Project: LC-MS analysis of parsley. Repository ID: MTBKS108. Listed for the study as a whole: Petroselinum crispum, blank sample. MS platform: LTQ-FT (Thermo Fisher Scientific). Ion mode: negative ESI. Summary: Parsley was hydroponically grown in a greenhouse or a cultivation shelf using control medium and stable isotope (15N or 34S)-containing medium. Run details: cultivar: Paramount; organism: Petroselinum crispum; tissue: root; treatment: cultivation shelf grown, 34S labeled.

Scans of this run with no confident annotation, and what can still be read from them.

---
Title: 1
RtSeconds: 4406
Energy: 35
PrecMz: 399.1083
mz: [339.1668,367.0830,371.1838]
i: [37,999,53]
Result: Ion formula probably C21H19O8-. This scan alone may not settle the call.
Annotated peaks: 367.0830 = C20H15O7- (CH4O lost)

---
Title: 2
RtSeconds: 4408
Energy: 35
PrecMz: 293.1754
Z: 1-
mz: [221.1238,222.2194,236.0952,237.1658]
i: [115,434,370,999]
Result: Ion formula C17H25O4-; adduct and structure open. This scan alone may not settle the call. Some main peaks are unassigned, so the spectrum may be mixed.

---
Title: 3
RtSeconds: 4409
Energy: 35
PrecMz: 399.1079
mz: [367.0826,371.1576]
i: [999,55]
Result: Ion formula probably C21H19O8-.
Annotated peaks: 367.0826 = C20H15O7- (CH4O lost)

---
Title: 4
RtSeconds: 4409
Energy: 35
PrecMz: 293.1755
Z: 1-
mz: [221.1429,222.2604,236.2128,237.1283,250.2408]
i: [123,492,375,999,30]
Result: Ion formula C17H25O4-; adduct and structure open.

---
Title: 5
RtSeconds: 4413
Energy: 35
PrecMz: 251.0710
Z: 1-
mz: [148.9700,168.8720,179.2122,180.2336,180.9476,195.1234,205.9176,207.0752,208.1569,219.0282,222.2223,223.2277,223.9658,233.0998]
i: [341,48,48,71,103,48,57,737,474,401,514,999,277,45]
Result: Ion formula probably C16H11O3-. This scan alone may not settle the call.

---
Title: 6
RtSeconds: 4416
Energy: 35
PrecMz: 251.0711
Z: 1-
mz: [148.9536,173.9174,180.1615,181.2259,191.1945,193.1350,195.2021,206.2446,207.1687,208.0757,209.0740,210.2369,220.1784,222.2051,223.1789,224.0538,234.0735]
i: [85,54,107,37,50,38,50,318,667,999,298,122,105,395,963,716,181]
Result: Ion formula probably C16H11O3-. This scan alone may not settle the call.

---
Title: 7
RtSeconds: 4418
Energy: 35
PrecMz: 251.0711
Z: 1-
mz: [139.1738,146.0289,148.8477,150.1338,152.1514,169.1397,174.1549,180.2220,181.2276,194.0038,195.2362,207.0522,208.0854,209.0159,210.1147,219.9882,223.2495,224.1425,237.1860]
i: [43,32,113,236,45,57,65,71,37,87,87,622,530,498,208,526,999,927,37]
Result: Ion formula probably C16H11O3-. This scan alone may not settle the call. Some main peaks are unassigned, so the spectrum may be mixed.

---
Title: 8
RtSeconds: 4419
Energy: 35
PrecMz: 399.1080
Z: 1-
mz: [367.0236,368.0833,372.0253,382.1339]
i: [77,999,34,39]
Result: Ion formula probably C21H19O8-. This scan alone may not settle the call. Some main peaks are unassigned, so the spectrum may be mixed.

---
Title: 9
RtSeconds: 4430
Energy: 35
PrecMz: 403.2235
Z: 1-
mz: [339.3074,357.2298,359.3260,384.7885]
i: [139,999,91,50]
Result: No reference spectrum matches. Ranked ion formulas (unconfirmed): C22H31N2O5- (score 0.25, explains 44%).

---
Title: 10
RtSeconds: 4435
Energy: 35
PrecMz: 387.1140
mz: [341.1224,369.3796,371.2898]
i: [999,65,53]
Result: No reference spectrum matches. Ranked ion formulas (unconfirmed): C26H15N2O2- (score 0.12, explains 44%).

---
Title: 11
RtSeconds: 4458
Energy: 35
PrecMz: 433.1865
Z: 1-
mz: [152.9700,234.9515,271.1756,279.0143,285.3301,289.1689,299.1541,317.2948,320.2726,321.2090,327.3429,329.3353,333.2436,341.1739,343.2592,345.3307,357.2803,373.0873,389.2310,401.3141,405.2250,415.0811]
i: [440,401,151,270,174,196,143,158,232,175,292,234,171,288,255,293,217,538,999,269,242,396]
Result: Ion formula probably C23H29O8-. Some main peaks are unassigned, so the spectrum may be mixed.

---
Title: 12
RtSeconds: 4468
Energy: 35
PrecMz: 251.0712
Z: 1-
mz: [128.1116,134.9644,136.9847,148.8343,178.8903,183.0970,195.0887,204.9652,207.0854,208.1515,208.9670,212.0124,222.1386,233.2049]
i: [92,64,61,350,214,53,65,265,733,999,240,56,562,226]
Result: Ion formula probably C16H11O3-. This scan alone may not settle the call.

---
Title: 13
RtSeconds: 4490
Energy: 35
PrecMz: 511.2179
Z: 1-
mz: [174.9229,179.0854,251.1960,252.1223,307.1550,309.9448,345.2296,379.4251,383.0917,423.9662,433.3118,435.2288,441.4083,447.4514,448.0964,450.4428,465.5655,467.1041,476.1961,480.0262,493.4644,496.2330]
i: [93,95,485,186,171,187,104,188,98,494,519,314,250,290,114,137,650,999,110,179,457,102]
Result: Ion formula probably C25H35O11-. Some main peaks are unassigned, so the spectrum may be mixed.

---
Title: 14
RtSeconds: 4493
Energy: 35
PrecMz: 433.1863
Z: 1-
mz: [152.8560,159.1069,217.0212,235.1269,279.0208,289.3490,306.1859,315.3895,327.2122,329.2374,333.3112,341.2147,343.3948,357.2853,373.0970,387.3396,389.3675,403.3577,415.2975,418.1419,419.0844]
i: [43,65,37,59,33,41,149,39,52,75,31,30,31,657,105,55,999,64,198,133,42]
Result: Ion formula probably C23H29O8-. Some main peaks are unassigned, so the spectrum may be mixed.

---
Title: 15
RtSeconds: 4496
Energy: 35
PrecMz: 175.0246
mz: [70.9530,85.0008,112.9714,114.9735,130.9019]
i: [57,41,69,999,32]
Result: Ion formula probably C6H7O6-. This scan alone may not settle the call. Some main peaks are unassigned, so the spectrum may be mixed.

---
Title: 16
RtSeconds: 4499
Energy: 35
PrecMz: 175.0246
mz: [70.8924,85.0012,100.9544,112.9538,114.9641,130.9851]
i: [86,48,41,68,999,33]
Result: Ion formula probably C6H7O6-. This scan alone may not settle the call. Some main peaks are unassigned, so the spectrum may be mixed.

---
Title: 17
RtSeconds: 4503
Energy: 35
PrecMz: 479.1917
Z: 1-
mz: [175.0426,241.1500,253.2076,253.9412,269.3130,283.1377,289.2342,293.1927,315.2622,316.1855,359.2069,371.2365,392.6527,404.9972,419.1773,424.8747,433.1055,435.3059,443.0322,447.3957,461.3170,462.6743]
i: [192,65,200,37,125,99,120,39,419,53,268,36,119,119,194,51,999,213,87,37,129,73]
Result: Ion formula probably C24H31O10-. Some main peaks are unassigned, so the spectrum may be mixed.

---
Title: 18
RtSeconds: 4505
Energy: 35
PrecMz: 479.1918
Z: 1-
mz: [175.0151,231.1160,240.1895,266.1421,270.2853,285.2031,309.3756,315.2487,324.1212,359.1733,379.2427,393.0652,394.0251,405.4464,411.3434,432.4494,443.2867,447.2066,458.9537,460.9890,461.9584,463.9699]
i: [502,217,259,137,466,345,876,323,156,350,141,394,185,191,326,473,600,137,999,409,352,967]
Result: Ion formula probably C24H31O10-. This scan alone may not settle the call. Some main peaks are unassigned, so the spectrum may be mixed.

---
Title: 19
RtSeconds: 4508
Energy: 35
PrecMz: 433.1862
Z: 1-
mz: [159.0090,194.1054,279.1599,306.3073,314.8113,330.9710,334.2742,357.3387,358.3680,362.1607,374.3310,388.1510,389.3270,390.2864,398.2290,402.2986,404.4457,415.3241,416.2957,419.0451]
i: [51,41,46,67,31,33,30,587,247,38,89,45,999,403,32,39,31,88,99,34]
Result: Ion formula probably C23H29O8-. Some main peaks are unassigned, so the spectrum may be mixed.

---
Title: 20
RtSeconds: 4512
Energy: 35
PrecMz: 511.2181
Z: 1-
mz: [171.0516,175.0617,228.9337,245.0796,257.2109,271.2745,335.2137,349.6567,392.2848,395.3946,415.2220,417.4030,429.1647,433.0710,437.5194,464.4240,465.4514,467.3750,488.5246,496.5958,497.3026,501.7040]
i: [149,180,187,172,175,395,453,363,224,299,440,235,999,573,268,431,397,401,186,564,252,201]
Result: Ion formula probably C25H35O11-. Some main peaks are unassigned, so the spectrum may be mixed.

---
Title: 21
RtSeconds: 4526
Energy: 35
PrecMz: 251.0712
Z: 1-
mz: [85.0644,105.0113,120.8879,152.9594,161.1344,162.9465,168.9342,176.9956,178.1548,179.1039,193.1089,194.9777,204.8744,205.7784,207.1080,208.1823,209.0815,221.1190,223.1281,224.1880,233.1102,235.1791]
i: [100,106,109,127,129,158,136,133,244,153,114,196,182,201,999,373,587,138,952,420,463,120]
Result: Ion formula probably C16H11O3-. This scan alone may not settle the call.

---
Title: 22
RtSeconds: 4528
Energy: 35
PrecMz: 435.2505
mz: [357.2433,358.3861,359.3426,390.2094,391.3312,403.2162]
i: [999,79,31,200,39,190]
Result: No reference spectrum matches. Ranked ion formulas (unconfirmed): C23H35N2O6- (score 0.20, explains 32%).
